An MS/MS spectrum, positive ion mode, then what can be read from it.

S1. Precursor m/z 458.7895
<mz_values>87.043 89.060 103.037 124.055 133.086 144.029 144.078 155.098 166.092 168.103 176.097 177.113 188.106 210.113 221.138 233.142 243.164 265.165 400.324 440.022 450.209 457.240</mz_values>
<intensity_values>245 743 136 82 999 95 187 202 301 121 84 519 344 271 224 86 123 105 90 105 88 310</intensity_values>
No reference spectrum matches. No formula scored well. Low-mass fragments fit 133.086 C6H13O3+, 89.060 C4H9O2+, 87.043 C4H7O2+. Retention time: 3.4 min.

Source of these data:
Sample origin: Homo sapiens
Acquired on: maXis
Study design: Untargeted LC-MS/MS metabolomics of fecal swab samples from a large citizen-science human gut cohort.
Material: feces
Clinical group: unhealthy (not otherwise specified)
Extract: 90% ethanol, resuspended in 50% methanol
Project: AmericanGut3K dataset
Tags: Fecal
